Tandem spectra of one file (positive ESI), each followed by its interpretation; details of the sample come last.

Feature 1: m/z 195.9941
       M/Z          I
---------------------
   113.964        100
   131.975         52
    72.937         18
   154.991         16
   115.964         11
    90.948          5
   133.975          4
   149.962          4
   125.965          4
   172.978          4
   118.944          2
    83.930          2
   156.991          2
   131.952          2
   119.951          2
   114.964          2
Reads as inorganic or metal-containing ion. Observed at 4.7 min.

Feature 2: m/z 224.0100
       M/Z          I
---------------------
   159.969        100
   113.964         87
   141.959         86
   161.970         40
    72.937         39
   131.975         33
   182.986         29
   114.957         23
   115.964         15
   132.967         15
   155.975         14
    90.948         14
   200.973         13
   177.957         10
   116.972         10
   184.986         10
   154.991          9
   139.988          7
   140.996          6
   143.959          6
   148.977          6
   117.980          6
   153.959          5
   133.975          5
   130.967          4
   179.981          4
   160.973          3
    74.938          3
Reads as inorganic or metal-containing ion. Observed at 4.8 min.

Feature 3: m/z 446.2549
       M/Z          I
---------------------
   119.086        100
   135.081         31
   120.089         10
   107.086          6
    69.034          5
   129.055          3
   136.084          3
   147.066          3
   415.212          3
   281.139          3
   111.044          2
Likely formula C25H32O6 ([M+NH4]+, ion C25H36NO6+). Observed at 4.8 min.
Chance of each structure for C25H32O6 [M+NH4]+: Cc1ccc(C2OC(C(O)CO)C3OC(c4ccc(C)c(C)c4)OC(C)C3O2)cc1C 13% | Cc1ccc(C2OC3COC(c4ccc(C(C)C)cc4)OC3C(C(O)CO)O2)cc1C 9% | Cc1ccc(C2OCC3OC(c4ccc(C(C)C)cc4)OC(C(O)CO)C3O2)cc1C 5% | something else 73%
Peaks: 135.081 C9H11O+ | 119.086 C9H11+ | 107.086 C8H11+ | 69.034 C4H5O+

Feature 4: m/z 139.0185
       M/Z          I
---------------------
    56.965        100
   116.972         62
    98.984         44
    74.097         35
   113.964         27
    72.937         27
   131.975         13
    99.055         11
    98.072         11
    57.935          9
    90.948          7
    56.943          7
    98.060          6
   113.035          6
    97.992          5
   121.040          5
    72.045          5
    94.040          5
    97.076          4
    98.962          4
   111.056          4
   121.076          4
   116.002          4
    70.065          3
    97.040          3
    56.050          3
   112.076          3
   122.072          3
Unknown. Observed at 4.7 min.

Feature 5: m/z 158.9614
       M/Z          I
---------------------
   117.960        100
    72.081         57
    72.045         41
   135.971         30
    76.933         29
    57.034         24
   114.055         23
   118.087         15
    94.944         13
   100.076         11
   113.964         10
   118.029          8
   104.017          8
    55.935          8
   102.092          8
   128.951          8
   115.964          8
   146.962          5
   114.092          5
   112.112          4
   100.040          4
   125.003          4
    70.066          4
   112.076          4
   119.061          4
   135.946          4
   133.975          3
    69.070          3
Not annotated. Observed at 4.8 min.

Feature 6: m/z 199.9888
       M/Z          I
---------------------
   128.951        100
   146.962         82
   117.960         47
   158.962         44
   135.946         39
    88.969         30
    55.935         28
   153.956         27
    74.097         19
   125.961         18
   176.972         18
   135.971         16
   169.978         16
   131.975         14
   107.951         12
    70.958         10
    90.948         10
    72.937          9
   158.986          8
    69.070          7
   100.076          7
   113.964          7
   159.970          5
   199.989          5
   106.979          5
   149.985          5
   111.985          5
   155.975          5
Reads as inorganic or metal-containing ion. Observed at 4.8 min.

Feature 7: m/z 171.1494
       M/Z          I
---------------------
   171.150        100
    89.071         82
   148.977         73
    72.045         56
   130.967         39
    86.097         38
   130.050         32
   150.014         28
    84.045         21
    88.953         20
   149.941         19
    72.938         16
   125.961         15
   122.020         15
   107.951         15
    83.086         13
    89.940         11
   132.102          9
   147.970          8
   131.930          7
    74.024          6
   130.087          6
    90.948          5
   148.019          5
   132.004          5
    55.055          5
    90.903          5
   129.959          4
Composition C9H19N2O+; not identified further. Observed at 4.7 min.

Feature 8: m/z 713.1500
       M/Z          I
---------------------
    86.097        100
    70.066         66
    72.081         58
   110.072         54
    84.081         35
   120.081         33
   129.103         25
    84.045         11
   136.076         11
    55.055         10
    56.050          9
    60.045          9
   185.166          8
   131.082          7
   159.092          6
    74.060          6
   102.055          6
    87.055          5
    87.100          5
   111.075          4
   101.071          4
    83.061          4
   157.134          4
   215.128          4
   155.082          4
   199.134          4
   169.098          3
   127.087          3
Low-mass fragments fit 159.092 C10H11N2+, 136.076 C8H10NO+, 131.082 C5H11N2O2+, 129.103 C6H13N2O+, 120.081 C8H10N+, 110.072 C5H8N3+, 102.055 C4H8NO2+, 86.097 C5H12N+, 84.081 C5H10N+, 84.045 C4H6NO+, 74.060 C3H8NO+, 72.081 C4H10N+, 70.066 C4H8N+, 60.045 C2H6NO+, 56.050 C3H6N+, 55.055 C4H7+. Observed at 4.7 min.

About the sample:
Sample origin: Mus musculus
Acquired on: Q Exactive
Study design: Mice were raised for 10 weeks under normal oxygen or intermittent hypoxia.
Material: pulmonary artery
Project: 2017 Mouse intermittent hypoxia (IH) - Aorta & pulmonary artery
